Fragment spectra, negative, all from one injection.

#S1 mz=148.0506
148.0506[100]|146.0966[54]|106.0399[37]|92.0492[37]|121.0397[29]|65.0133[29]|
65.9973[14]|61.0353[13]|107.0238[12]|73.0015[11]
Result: Precursor loses HCN to 121.0397, C2H2O to 106.0399. It comes off at 879 s. CE 35.

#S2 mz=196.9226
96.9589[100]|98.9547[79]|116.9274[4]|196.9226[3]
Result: Reads as inorganic or metal-containing ion. Estimated probability 0.80. It comes off at 872 s. CE 35.

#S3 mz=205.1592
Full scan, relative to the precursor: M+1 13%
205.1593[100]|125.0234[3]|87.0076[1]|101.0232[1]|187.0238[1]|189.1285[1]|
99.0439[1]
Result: Best ion formula, uncertain: C14H21O-. A better scan would help confirm this. It comes off at 870 s. CE 35.

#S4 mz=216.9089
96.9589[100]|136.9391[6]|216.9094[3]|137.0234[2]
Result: Reads as inorganic or metal-containing ion. A better scan would help confirm this. Estimated probability 0.78. It comes off at 873 s. CE 35.

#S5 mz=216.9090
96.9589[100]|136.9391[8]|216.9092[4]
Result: Reads as inorganic or metal-containing ion. A better scan would help confirm this. Estimated probability 0.78. It comes off at 896 s. CE 35.

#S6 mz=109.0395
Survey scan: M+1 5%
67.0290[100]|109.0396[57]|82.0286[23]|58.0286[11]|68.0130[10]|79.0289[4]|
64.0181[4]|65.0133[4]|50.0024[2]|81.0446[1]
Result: Precursor loses HCN to 82.0286, C2H2O to 67.0290. It comes off at 904 s. CE 35.

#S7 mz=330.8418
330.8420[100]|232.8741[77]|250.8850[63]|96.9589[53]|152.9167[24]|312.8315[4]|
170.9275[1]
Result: Reads as inorganic or metal-containing ion. Estimated probability 0.80. It comes off at 903 s. CE 35.

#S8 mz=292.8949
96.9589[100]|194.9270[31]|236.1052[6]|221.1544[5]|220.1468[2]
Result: Reads as inorganic or metal-containing ion. Estimated probability 0.80. It comes off at 890 s. CE 35.

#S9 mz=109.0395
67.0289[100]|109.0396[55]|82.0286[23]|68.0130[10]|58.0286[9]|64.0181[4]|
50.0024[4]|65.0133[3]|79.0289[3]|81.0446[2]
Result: Precursor loses HCN to 82.0286, C2H2O to 67.0289. It comes off at 893 s. CE 35.

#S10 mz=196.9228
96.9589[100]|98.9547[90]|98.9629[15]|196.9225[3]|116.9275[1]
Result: Reads as inorganic or metal-containing ion. Estimated probability 0.80. It comes off at 896 s. CE 35.

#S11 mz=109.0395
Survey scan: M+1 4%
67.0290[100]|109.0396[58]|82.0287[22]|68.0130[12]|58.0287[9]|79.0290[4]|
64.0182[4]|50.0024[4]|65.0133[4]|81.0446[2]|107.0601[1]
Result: Precursor loses HCN to 82.0287, C2H2O to 67.0290. It comes off at 870 s. CE 35.

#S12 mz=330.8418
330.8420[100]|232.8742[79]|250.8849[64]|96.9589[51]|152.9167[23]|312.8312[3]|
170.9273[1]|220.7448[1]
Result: Reads as inorganic or metal-containing ion. Estimated probability 0.80. It comes off at 891 s. CE 35.

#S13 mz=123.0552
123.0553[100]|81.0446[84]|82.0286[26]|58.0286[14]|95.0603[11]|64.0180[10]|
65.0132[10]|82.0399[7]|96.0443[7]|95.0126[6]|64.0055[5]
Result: Precursor loses CO to 95.0603, C2H2O to 81.0446. It comes off at 901 s. CE 35.

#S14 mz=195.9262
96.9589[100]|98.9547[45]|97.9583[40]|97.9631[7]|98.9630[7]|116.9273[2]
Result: Reads as inorganic or metal-containing ion. Estimated probability 0.80. It comes off at 874 s. CE 35.

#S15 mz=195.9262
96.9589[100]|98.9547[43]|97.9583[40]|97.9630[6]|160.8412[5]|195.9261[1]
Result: Reads as inorganic or metal-containing ion. Estimated probability 0.80. It comes off at 897 s. CE 35.

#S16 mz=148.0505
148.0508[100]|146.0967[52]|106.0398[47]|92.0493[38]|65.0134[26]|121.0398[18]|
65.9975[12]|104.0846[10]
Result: Precursor loses HCN to 121.0398, C2H2O to 106.0398. It comes off at 897 s. CE 35.

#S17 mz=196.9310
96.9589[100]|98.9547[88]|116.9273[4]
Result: Reads as inorganic or metal-containing ion. Estimated probability 0.80. The spectrum may be mixed. It comes off at 899 s. CE 35.

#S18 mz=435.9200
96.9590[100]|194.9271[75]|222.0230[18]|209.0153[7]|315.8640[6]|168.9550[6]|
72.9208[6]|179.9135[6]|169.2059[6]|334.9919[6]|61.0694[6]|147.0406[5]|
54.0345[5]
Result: Reads as inorganic or metal-containing ion. Estimated probability 0.65. It comes off at 893 s. CE 35.

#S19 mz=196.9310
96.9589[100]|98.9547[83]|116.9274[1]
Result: Reads as inorganic or metal-containing ion. Estimated probability 0.80. The spectrum may be mixed. It comes off at 875 s. CE 35.

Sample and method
Instrument: Q Exactive
Preparation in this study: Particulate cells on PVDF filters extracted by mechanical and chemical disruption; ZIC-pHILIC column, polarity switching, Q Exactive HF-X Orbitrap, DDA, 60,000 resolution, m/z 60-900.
Setting: Puget Sound seawater, 8 m depth, summer
Method: HILIC negative mode DDA
Treatment: 13C7,15N-labelled homarine
Latitude and longitude as deposited: 48.15 N, 123.01 W
Time: 24 hours
Material: marine particulate matter on filter
Dose: 90 nM
Dataset: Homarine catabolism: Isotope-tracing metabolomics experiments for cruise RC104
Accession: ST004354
